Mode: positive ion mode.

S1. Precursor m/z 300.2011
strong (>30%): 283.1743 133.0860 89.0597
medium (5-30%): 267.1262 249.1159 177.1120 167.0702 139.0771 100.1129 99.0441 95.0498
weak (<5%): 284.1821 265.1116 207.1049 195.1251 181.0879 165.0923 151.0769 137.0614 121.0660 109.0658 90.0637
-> [M+NH4]+ of C12H26O7, probably Hexaethylene glycol, OCCOCCOCCOCCOCCOCCO. It comes off at 1.5 min.
Fragment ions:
- m/z 283.1743 C12H27O7+
- m/z 165.0923 C10H13O2+
- m/z 133.0860 C6H13O3+
- m/z 121.0660 C8H9O+
- m/z 109.0658 C7H9O+
- m/z 99.0441 C5H7O2+
- m/z 95.0498 C6H7O+
- m/z 89.0597 C4H9O2+
Possible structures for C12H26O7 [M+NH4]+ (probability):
- Hexaethylene glycol, OCCOCCOCCOCCOCCOCCO, p=86%
- something else, p=14%

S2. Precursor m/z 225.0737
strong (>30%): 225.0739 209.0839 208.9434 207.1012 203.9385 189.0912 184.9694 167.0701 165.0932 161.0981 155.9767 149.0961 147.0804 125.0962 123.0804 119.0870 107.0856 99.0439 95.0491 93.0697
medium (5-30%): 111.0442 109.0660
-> Ion formula probably C11H13O5+. Another ion of the same compound would help confirm this. It comes off at 1.5 min.
Fragment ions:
- m/z 225.0739 precursor
- m/z 167.0701 C9H11O3+
- m/z 147.0804 C10H11O+
- m/z 111.0442 C6H7O2+
- m/z 109.0660 C7H9O+
- m/z 107.0856 C8H11+
- m/z 99.0439 C5H7O2+
- m/z 95.0491 C6H7O+
- m/z 93.0697 C7H9+

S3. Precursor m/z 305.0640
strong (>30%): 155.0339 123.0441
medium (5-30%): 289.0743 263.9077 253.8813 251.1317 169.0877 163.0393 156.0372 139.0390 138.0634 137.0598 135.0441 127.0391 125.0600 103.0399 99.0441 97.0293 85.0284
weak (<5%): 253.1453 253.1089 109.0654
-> Tentative formulas, best first: C15H13O7+ 0.35; C9H14N4O6P+ 0.08. Low-mass fragments fit 97.0293 C5H5O2+, 85.0284 C4H5O2+. It comes off at 1.5 min.

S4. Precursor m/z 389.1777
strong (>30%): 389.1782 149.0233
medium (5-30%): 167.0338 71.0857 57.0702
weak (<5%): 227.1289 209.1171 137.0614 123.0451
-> Low-mass fragments fit 71.0857 C5H11+, 57.0702 C4H9+. It comes off at 1.5 min.

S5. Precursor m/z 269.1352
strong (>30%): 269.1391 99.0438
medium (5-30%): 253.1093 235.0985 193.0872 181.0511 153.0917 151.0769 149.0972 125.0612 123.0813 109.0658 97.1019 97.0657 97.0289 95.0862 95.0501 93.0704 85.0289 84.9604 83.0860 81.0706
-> Low-mass fragments fit 97.1019 C7H13+, 97.0657 C6H9O+, 95.0862 C7H11+, 93.0704 C7H9+, 85.0289 C4H5O2+, 83.0860 C6H11+, 81.0706 C6H9+. It comes off at 1.5 min.

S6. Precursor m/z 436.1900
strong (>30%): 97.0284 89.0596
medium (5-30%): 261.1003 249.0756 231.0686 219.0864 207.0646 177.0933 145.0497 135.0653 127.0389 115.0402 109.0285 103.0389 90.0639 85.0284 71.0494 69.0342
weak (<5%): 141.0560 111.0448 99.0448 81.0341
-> Tentative formulas, best first: C21H30N3O5S+ 0.13. Low-mass fragments fit 103.0389 C4H7O3+, 89.0596 C4H9O2+, 85.0284 C4H5O2+, 69.0342 C4H5O+. It comes off at 1.5 min.

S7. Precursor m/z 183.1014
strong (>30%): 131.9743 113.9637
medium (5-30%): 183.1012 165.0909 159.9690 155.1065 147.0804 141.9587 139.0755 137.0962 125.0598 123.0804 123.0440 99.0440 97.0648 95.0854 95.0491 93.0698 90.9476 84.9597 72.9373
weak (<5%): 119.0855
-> Ion C10H15O3+, likely [M+H]+ of C10H14O3; structure open. Much of the strong signal is not assigned to this ion. It comes off at 1.5 min.

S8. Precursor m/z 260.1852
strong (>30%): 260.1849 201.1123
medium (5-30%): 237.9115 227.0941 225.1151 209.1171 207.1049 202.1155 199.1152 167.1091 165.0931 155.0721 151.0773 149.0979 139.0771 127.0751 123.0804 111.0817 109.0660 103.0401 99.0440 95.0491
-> Ion formula probably C13H26NO4+. This spectrum alone may not be enough to confirm it. It comes off at 1.5 min.
Fragment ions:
- m/z 260.1849 precursor
- m/z 201.1123 C10H17O4+
- m/z 127.0751 C7H11O2+
- m/z 111.0817 C7H11O+
- m/z 109.0660 C7H9O+
- m/z 103.0401 C4H7O3+
- m/z 99.0440 C5H7O2+
- m/z 95.0491 C6H7O+

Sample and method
Sample origin: Homo sapiens
MS platform: Q Exactive
Preparation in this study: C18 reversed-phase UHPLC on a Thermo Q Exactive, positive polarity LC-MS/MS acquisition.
Method: C18 RP-UHPLC, positive mode, Q Exactive
Material: feces
Title: ONR HumanStudy
Accession: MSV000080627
